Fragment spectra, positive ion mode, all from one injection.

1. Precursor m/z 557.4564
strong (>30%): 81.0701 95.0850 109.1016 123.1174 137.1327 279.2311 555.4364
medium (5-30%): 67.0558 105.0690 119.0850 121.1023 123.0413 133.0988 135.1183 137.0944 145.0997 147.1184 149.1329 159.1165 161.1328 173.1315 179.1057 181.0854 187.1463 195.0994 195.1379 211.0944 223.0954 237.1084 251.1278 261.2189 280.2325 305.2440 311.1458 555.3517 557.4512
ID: Best ion formula, uncertain: C36H61O4+. Observed at 7.6 min.

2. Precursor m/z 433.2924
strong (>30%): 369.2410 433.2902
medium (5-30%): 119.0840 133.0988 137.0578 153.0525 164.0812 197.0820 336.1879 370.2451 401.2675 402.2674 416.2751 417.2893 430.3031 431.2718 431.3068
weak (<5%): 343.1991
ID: Mass differences fit CH4O to 401.2675. Formula candidates: C24H42NaO5+, score 0.24. Observed at 7.5 min.

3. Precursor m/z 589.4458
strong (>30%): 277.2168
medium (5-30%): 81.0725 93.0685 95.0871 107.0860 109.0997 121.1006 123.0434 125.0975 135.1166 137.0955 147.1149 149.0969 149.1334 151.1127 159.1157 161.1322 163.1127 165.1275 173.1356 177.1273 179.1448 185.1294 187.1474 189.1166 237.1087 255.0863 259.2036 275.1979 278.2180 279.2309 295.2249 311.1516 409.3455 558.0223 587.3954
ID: By mass alone: 165.1275 C11H17O+, 149.0969 C10H13O+, 107.0860 C8H11+. Observed at 7.8 min.

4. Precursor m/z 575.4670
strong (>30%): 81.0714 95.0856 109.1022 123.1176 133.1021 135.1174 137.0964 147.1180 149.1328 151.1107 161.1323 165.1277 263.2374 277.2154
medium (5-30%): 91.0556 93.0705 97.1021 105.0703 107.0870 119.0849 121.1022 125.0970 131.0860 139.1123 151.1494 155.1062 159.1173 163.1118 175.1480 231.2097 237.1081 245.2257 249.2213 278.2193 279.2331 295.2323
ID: Best ion formula, uncertain: C36H63O5+. The call may need more than this one scan. Observed at 8.8 min.
Peak formulas, by exact mass: 93.0705 = C7H9+ | 95.0856 = C7H11+ | 97.1021 = C7H13+ | 105.0703 = C8H9+ | 109.1022 = C8H13+ | 119.0849 = C9H11+ | 121.1022 = C9H13+ | 123.1176 = C9H15+ | 125.0970 = C8H13O+ | 131.0860 = C10H11+ | 133.1021 = C10H13+ | 135.1174 = C10H15+ | 137.0964 = C9H13O+ | 139.1123 = C9H15O+ | 147.1180 = C11H15+ | 149.1328 = C11H17+ | 151.1494 = C11H19+ | 155.1062 = C9H15O2+ | 159.1173 = C12H15+ | 161.1323 = C12H17+ | 163.1118 = C11H15O+ | 165.1277 = C11H17O+ | 175.1480 = C13H19+ | 249.2213 = C17H29O+ | 263.2374 = C18H31O+ | 279.2331 = C18H31O2+

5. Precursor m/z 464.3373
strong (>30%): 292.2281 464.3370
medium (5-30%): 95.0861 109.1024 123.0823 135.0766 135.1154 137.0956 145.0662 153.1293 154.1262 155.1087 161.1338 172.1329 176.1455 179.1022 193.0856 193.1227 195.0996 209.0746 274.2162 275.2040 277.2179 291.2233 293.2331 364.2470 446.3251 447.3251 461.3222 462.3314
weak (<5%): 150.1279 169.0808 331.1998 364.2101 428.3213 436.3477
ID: Best ion formula, uncertain: C27H46NO5+. Observed at 7.5 min.

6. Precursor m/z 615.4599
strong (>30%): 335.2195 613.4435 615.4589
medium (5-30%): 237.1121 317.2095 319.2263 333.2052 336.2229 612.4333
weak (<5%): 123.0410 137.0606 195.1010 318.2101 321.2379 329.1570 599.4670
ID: Best ion formula, uncertain: C36H64NaO6+. Observed at 8.8 min.
Peak formulas, by exact mass: 123.0410 = C5H8NaO2+ | 137.0606 = C8H9O2+ | 237.1121 = C13H17O4+ | 317.2095 = C18H30NaO3+ | 333.2052 = C18H30NaO4+ | 335.2195 = C18H32NaO4+ | 615.4589 = C36H64NaO6+ (precursor)

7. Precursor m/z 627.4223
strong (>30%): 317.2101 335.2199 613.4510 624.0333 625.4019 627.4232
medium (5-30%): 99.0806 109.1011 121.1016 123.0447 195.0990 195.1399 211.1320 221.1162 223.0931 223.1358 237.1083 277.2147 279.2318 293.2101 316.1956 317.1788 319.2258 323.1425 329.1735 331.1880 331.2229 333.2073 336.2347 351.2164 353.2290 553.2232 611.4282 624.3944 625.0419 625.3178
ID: By mass alone: 123.0447 C7H7O2+, 121.1016 C9H13+, 109.1011 C8H13+, 99.0806 C6H11O+. Observed at 7.7 min.

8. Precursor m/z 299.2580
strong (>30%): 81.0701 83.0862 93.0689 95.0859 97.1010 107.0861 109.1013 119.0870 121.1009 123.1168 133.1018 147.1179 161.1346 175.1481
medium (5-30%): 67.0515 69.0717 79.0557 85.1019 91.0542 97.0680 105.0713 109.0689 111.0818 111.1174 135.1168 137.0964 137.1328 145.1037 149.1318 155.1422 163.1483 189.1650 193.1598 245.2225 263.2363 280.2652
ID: A weak lead: FA 18:1;O, C18H34O3, [M+H]+. Observed at 7.4 min.
Peak formulas, by exact mass: 81.0701 = C6H9+ | 83.0862 = C6H11+ | 85.1019 = C6H13+ | 91.0542 = C7H7+ | 95.0859 = C7H11+ | 97.1010 = C7H13+ | 107.0861 = C8H11+ (loss of C10H24O3) | 109.1013 = C8H13+ (loss of C10H22O3) | 111.1174 = C8H15+ (loss of C10H20O3) | 121.1009 = C9H13+ (loss of C9H22O3) | 123.1168 = C9H15+ (loss of C9H20O3) | 133.1018 = C10H13+ (loss of C8H22O3) | 135.1168 = C10H15+ (loss of C8H20O3) | 137.0964 = C9H13O+ (loss of C9H22O2) | 137.1328 = C10H17+ (loss of C8H18O3) | 147.1179 = C11H15+ (loss of C7H20O3) | 163.1483 = C12H19+ (loss of C6H16O3)

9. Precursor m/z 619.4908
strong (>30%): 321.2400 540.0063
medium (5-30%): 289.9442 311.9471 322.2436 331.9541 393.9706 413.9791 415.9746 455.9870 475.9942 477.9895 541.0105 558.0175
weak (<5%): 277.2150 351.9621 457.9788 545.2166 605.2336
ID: Ion formula C36H68NaO6+; adduct and structure open. Some main peaks are unassigned, so the spectrum may be mixed. Observed at 7.4 min.

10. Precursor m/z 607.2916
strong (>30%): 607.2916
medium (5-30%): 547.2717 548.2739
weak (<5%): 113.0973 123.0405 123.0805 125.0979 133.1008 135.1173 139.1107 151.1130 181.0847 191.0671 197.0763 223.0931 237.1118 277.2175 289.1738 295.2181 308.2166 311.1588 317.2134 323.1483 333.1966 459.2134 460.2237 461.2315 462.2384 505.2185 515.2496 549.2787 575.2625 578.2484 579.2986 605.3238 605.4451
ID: Best ion formula, uncertain: C36H39N4O5+. Observed at 8.8 min.
Peak formulas, by exact mass: 113.0973 = C7H13O+ | 123.0405 = C2H7N2O4+ | 123.0805 = C8H11O+ | 133.1008 = C10H13+ | 135.1173 = C10H15+ | 151.1130 = C10H15O+ | 191.0671 = C6H11N2O5+ | 277.2175 = C18H29O2+ | 295.2181 = C20H27N2+ | 333.1966 = C22H25N2O+ | 460.2237 = C27H30N3O4+ (loss of C9H9NO) | 461.2315 = C27H31N3O4+• | 547.2717 = C34H35N4O3+ (loss of C2H4O2) | 579.2986 = C35H39N4O4+ (loss of CO) | 607.2916 = C36H39N4O5+ (precursor)

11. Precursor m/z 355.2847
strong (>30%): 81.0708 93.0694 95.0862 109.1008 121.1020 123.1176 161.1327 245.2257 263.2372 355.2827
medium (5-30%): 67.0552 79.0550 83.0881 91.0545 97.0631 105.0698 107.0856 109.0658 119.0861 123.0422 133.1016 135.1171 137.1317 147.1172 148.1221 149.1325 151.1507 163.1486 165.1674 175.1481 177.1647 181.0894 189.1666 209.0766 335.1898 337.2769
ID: By mass alone: 163.1486 C12H19+, 149.1325 C11H17+, 147.1172 C11H15+, 135.1171 C10H15+, 133.1016 C10H13+, 123.1176 C9H15+, 119.0861 C9H11+, 107.0856 C8H11+, 105.0698 C8H9+, 95.0862 C7H11+, 91.0545 C7H7+. Observed at 7.6 min.

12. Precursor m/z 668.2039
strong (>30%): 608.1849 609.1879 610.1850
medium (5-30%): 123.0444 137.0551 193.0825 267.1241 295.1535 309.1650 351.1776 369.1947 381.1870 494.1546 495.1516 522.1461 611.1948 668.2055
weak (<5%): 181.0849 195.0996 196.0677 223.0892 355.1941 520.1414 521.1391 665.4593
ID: Mass differences fit C2H4O2 to 608.1849. By mass alone: 123.0444 C7H7O2+. Observed at 9.0 min.

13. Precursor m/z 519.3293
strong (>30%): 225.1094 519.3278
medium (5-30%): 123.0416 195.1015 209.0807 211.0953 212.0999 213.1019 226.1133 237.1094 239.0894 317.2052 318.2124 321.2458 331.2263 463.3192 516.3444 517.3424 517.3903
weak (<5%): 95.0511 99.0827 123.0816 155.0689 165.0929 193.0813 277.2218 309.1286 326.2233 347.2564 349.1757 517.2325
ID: Best ion formula, uncertain: C28H48NaO7+. Observed at 7.7 min.
Peak formulas, by exact mass: 123.0416 = C5H8NaO2+ | 123.0816 = C8H11O+ | 155.0689 = C6H12NaO3+ | 195.1015 = C11H15O3+ | 209.0807 = C11H13O4+ | 211.0953 = C9H16NaO4+ | 225.1094 = C10H18NaO4+ | 237.1094 = C11H18NaO4+ | 239.0894 = C10H16NaO5+ | 347.2564 = C20H36NaO3+ (loss of C8H12O4) | 519.3278 = C28H48NaO7+ (precursor)

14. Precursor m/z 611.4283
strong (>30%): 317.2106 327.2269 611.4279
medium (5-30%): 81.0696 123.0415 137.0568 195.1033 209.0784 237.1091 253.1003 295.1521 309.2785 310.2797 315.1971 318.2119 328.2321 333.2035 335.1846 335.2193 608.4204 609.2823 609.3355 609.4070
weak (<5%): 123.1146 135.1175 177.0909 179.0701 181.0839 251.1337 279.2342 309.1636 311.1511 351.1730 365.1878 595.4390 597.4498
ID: Best ion formula, uncertain: C36H60NaO6+. Observed at 8.4 min.

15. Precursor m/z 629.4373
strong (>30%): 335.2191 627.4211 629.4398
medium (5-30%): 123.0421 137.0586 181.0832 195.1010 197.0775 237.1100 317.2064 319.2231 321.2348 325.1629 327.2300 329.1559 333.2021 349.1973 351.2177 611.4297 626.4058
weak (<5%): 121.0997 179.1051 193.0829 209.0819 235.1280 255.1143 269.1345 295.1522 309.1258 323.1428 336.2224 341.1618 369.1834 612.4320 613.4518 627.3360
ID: Best ion formula, uncertain: C36H62NaO7+. The call may need more than this one scan. Observed at 8.4 min.

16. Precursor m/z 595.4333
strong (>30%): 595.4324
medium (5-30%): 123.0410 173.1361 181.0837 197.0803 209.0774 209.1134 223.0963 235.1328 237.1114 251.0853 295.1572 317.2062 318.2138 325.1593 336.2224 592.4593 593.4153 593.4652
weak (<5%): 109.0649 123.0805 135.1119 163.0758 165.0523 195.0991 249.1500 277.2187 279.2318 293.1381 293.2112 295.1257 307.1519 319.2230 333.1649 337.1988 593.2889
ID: By mass alone: 123.0805 C8H11O+, 109.0649 C7H9O+. Observed at 9.1 min.

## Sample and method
Study organism: Rhinoceros
Acquired on: maXis
Preparation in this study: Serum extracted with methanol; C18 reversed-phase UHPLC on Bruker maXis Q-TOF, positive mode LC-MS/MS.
Dataset: SD Zoo - Rhino serum - 2020
Accession: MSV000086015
